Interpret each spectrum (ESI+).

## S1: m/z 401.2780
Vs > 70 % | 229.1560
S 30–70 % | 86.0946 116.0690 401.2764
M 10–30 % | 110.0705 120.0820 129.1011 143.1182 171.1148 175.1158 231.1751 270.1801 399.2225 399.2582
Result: Ion C19H37N4O5+, likely [M+H]+ of C19H36N4O5; structure open. RT 3.0 min.

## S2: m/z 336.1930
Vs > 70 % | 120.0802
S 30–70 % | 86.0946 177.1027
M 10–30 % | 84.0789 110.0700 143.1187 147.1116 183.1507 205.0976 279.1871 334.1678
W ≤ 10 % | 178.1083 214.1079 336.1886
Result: Ion C17H26N3O4+, likely [M+H]+ of C17H25N3O4; structure open. This scan alone may not settle the call. Confidence 0.73. RT 3.0 min.
Peak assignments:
336.1886 C17H26N3O4+ (precursor)
214.1079 C10H16NO4+
205.0976 C11H13N2O2+
177.1027 C10H13N2O+
143.1187 C7H15N2O+
120.0802 C8H10N+
Possible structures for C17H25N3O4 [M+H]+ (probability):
Phe-Ala-Val, CC(NC(=O)C(N)Cc1ccccc1)C(=O)NC(C(=O)O)C(C)C (0.13)
Phe-Gly-Leu, CC(C)CC(NC(=O)CNC(=O)C(N)Cc1ccccc1)C(=O)O (0.10)
Leu-Gly-Phe, CC(C)CC(N)C(=O)NCC(=O)NC(Cc1ccccc1)C(=O)O (0.07)
Gly-Phe-Ile, CCC(C)C(NC(=O)C(Cc1ccccc1)NC(=O)CN)C(=O)O (0.07)
Phe-Gly-Ile, CCC(C)C(NC(=O)CNC(=O)C(N)Cc1ccccc1)C(=O)O (0.06)
not listed (0.57)

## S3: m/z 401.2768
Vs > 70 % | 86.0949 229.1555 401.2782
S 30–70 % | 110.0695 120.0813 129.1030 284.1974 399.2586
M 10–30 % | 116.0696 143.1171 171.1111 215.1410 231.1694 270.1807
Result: Ion C19H37N4O5+, likely [M+H]+ of C19H36N4O5; structure open. Confidence 0.91. RT 3.0 min.
Peak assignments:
401.2782 C19H37N4O5+ (precursor)
284.1974 C14H26N3O3+
270.1807 C13H24N3O3+
231.1694 C11H23N2O3+
229.1555 C11H21N2O3+
215.1410 C13H17N3+•
143.1171 C7H15N2O+
129.1030 C6H13N2O+
120.0813 C8H10N+

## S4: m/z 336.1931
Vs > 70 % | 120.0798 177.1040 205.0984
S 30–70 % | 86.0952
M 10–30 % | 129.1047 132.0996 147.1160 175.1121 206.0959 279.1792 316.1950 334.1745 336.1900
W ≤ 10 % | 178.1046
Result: Composition C17H26N3O4+; not identified further. This scan alone may not settle the call. RT 3.0 min.

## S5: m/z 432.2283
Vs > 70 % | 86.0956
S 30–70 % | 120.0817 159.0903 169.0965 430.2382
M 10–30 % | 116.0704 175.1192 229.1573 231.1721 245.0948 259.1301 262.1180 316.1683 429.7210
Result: Tentative composition C21H30N5O5+. This scan alone may not settle the call. Confidence 0.73. RT 3.0 min.
Peak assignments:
262.1180 C13H16N3O3+
259.1301 C11H19N2O5+
245.0948 C18H13O+
231.1721 C14H21N3+•
175.1192 C6H15N4O2+
169.0965 C8H13N2O2+
120.0817 C8H10N+
116.0704 C5H10NO2+
86.0956 C5H12N+

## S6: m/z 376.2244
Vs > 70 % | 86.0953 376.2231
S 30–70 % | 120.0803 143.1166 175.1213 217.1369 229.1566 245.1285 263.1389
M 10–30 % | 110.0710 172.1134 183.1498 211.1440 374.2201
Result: Tentative composition C20H30N3O4+. Confidence 0.59. RT 3.0 min.
Peak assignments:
376.2231 C20H30N3O4+ (precursor)
263.1389 C14H19N2O3+
245.1285 C14H17N2O2+
229.1566 C14H19N3+•
211.1440 C11H19N2O2+
183.1498 C10H19N2O+
120.0803 C8H10N+
110.0710 C5H8N3+
Possible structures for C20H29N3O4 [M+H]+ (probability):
Leu-Pro-Phe, CC(C)CC(N)C(=O)N1CCCC1C(=O)NC(Cc1ccccc1)C(=O)O (0.19)
Phe-Pro-Ile, CCC(C)C(NC(=O)C1CCCN1C(=O)C(N)Cc1ccccc1)C(=O)O (0.07)
Leu-Phe-Pro, CC(C)CC(N)C(=O)NC(Cc1ccccc1)C(=O)N1CCCC1C(=O)O (0.06)
Ile-Phe-Pro, CCC(C)C(N)C(=O)NC(Cc1ccccc1)C(=O)N1CCCC1C(=O)O (0.04)
not listed (0.64)

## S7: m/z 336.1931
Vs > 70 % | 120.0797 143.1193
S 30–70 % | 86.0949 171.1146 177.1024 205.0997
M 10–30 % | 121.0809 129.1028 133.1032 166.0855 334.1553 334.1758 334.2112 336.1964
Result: Composition C17H26N3O4+; not identified further. This scan alone may not settle the call. RT 3.0 min.

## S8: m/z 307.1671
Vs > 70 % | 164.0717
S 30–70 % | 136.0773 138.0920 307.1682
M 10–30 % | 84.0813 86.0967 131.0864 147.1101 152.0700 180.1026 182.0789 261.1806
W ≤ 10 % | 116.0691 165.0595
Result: Tentative composition C16H23N2O4+. This scan alone may not settle the call. Confidence 0.84. RT 3.0 min.
Peak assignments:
307.1682 C16H23N2O4+ (precursor)
180.1026 C10H14NO2+
164.0717 C9H10NO2+
152.0700 C8H10NO2+
138.0920 C8H12NO+
131.0864 C10H11+
86.0967 C5H12N+
84.0813 C5H10N+

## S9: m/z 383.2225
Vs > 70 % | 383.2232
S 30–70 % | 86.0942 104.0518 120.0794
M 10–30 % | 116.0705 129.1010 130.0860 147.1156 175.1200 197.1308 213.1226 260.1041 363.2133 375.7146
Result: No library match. Formula: undetermined. Fragments with one fitting formula: 116.0705 C5H10NO2+. RT 3.0 min.

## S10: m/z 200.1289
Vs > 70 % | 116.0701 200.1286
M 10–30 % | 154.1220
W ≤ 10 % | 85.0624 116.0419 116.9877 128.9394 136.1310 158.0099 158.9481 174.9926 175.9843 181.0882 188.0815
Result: Ion C10H18NO3+, likely [M+H]+ of C10H17NO3; structure open. This scan alone may not settle the call. Confidence 0.85. RT 3.0 min.
Peak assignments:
200.1286 C10H18NO3+ (precursor)
154.1220 C9H16NO+ (CH2O2 lost)
116.0701 C5H10NO2+ (C5H8O lost)

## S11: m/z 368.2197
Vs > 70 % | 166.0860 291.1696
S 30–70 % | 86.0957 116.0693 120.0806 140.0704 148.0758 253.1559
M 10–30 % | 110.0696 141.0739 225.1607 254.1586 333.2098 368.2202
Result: Tentative composition C18H30N3O5+. This scan alone may not settle the call. Confidence 0.80. RT 3.0 min.
Peak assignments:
368.2202 C18H30N3O5+ (precursor)
291.1696 C16H23N2O3+ (C2H7NO2 lost)
253.1559 C13H21N2O3+
225.1607 C12H21N2O2+
166.0860 C9H12NO2+
148.0758 C9H10NO+
140.0704 C7H10NO2+
120.0806 C8H10N+
86.0957 C5H12N+

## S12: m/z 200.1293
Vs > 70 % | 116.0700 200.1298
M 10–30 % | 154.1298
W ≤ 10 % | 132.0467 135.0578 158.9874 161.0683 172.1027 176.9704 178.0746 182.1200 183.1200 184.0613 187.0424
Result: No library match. Tentative formulas, best first: C10H18NO3+ (21% of fragment height). Fragments with one fitting formula: 116.0700 C5H10NO2+. RT 3.1 min.

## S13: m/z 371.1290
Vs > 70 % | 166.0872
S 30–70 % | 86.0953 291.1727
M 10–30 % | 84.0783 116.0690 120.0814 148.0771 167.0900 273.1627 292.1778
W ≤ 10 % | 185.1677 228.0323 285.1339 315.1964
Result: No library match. Formula: undetermined. Neutral losses: SO3 to 291.1727. Fragments with one fitting formula: 166.0872 C9H12NO2+, 120.0814 C8H10N+. RT 3.1 min.

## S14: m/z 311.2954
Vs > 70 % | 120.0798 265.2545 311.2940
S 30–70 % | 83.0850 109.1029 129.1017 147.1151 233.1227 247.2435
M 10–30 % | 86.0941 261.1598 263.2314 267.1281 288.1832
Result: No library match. Formula: undetermined. Fragments with one fitting formula: 83.0850 C6H11+. RT 3.1 min.

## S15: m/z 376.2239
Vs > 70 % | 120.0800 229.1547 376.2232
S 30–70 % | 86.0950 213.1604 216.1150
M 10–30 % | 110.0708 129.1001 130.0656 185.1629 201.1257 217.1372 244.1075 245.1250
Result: Ion C20H30N3O4+, likely [M+H]+ of C20H29N3O4; structure open. Confidence 0.80. RT 3.1 min.
Peak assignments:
376.2232 C20H30N3O4+ (precursor)
244.1075 C13H14N3O2+
229.1547 C11H21N2O3+
216.1150 C14H16O2+•
213.1604 C11H21N2O2+
201.1257 C12H15N3+•
130.0656 C9H8N+
120.0800 C8H10N+
110.0708 C5H8N3+
Possible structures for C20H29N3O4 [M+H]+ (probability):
Phe-Pro-Ile, CCC(C)C(NC(=O)C1CCCN1C(=O)C(N)Cc1ccccc1)C(=O)O (0.21)
CC(C)C(NC(=O)C1CCN(C(=O)C(N)Cc2ccccc2)CC1)C(=O)O (0.08)
not listed (0.71)

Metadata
Source: Mus musculus
MS platform: maXis
Sample metadata: material: feces; treatment: high-fat diet; method: reverse phase C18, ESI positive, maXis Impact HD; time: 6 months; extract: ethanol-water (9:1); antibiotics: none; genotype: Iga knockout; health: obese no IgA; strain: C57Bl/6
Title: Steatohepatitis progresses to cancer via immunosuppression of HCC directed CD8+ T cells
